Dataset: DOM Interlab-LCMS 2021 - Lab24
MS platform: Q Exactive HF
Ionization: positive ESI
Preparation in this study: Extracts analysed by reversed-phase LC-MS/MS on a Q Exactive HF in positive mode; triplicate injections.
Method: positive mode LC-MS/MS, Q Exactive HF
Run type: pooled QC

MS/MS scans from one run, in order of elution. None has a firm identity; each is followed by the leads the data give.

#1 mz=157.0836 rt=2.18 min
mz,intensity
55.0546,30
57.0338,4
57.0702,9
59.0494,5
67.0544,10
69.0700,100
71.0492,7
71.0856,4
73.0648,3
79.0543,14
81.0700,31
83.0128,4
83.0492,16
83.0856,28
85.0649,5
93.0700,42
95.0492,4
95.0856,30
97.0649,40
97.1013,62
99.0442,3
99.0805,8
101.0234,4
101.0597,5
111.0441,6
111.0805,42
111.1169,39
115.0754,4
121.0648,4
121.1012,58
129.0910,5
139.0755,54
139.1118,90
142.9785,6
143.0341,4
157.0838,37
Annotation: C6H14NaO3+; most likely C6H14O3 as [M+Na]+. No structure assigned.

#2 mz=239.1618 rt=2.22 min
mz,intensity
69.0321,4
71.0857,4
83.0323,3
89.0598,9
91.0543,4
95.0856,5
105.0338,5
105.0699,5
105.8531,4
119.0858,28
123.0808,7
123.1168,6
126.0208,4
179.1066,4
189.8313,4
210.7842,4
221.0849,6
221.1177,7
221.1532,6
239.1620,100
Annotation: C12H24NaO3+; most likely C12H24O3 as [M+Na]+. No structure assigned. Another ion of the same compound would help confirm this.
Assigned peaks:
- 69.0321 = C2H6NaO+
- 71.0857 = C5H11+
- 91.0543 = C7H7+
- 95.0856 = C7H11+
- 105.0699 = C8H9+
- 119.0858 = C9H11+
- 123.0808 = C8H11O+
- 123.1168 = C9H15+
- 239.1620 = precursor

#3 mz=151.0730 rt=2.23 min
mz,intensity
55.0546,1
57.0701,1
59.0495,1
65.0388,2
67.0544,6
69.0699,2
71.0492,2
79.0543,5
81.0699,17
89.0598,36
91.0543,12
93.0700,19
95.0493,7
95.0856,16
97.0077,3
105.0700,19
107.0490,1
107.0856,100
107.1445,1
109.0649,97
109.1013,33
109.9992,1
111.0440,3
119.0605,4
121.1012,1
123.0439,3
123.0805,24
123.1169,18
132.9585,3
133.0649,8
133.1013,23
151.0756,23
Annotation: C9H11O2+; most likely C9H10O2 as [M+H]+. No structure assigned.
Assigned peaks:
- 67.0544 = C5H7+ (C4H4O2 lost)
- 79.0543 = C6H7+ (C3H4O2 lost)
- 81.0699 = C6H9+ (C3H2O2 lost)
- 91.0543 = C7H7+ (C2H4O2 lost)
- 93.0700 = C7H9+ (C2H2O2 lost)
- 95.0493 = C6H7O+ (C3H4O lost)
- 95.0856 = C7H11+ (C2O2 lost)
- 105.0700 = C8H9+ (CH2O2 lost)
- 107.0856 = C8H11+ (CO2 lost)
- 109.0649 = C7H9O+ (C2H2O lost)
- 123.0805 = C8H11O+ (CO lost)
- 133.0649 = C9H9O+ (H2O lost)
- 151.0756 = precursor
